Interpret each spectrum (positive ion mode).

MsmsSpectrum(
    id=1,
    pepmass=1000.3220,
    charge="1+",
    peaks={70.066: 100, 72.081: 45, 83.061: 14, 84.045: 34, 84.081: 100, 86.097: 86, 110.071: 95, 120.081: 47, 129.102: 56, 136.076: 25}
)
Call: Fragments with one fitting formula: 120.081 C8H10N+, 110.071 C5H8N3+, 86.097 C5H12N+, 84.081 C5H10N+, 84.045 C4H6NO+, 83.061 C4H7N2+, 72.081 C4H10N+, 70.066 C4H8N+. RT 5.9 min.

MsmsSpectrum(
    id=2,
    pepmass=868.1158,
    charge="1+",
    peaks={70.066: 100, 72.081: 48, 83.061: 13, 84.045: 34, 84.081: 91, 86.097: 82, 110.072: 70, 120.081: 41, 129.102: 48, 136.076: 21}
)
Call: Fragments with one fitting formula: 120.081 C8H10N+, 110.072 C5H8N3+, 86.097 C5H12N+, 84.081 C5H10N+, 84.045 C4H6NO+, 83.061 C4H7N2+, 72.081 C4H10N+, 70.066 C4H8N+. RT 6.0 min.

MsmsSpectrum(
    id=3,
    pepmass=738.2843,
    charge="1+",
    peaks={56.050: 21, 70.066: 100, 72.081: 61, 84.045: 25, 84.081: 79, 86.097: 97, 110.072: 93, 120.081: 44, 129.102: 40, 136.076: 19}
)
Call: Fragments with one fitting formula: 120.081 C8H10N+, 110.072 C5H8N3+, 86.097 C5H12N+, 84.081 C5H10N+, 84.045 C4H6NO+, 72.081 C4H10N+, 70.066 C4H8N+, 56.050 C3H6N+. RT 5.8 min.

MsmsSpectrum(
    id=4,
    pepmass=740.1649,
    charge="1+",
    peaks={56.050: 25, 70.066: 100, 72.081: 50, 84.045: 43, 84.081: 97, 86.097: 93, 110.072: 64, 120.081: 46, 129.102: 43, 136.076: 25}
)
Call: Fragments with one fitting formula: 120.081 C8H10N+, 110.072 C5H8N3+, 86.097 C5H12N+, 84.081 C5H10N+, 84.045 C4H6NO+, 72.081 C4H10N+, 70.066 C4H8N+, 56.050 C3H6N+. RT 6.0 min.

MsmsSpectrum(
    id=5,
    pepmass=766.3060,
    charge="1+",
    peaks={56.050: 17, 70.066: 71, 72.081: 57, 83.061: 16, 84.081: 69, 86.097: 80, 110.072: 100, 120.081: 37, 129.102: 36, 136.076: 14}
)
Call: Fragments with one fitting formula: 136.076 C8H10NO+, 120.081 C8H10N+, 110.072 C5H8N3+, 86.097 C5H12N+, 84.081 C5H10N+, 83.061 C4H7N2+, 72.081 C4H10N+, 70.066 C4H8N+, 56.050 C3H6N+. RT 5.7 min.

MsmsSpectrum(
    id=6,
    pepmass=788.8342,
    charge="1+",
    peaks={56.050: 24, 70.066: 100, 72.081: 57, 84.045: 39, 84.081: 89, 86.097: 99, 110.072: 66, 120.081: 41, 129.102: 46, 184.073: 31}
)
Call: Fragments with one fitting formula: 120.081 C8H10N+, 110.072 C5H8N3+, 86.097 C5H12N+, 84.081 C5H10N+, 84.045 C4H6NO+, 72.081 C4H10N+, 70.066 C4H8N+, 56.050 C3H6N+. RT 5.9 min.

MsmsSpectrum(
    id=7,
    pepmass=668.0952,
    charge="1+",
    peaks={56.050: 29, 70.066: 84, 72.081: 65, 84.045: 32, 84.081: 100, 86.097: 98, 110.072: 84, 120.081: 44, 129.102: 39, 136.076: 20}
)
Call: Fragments with one fitting formula: 136.076 C8H10NO+, 120.081 C8H10N+, 110.072 C5H8N3+, 86.097 C5H12N+, 84.081 C5H10N+, 84.045 C4H6NO+, 72.081 C4H10N+, 70.066 C4H8N+, 56.050 C3H6N+. RT 6.0 min.

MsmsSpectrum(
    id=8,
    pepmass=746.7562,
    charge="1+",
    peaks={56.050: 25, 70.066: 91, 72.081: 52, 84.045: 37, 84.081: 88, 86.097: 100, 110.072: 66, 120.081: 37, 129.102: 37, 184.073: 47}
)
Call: Fragments with one fitting formula: 120.081 C8H10N+, 110.072 C5H8N3+, 86.097 C5H12N+, 84.081 C5H10N+, 84.045 C4H6NO+, 72.081 C4H10N+, 70.066 C4H8N+, 56.050 C3H6N+. RT 5.8 min.

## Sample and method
Organism or sample type: Golden Syrian hamster
Acquired on: Q Exactive Plus
Run details: treatment: antibiotics; method: C8 column, positive mode, Q Exactive Plus; health: infected with Leishmania donovani; material: spleen
Title: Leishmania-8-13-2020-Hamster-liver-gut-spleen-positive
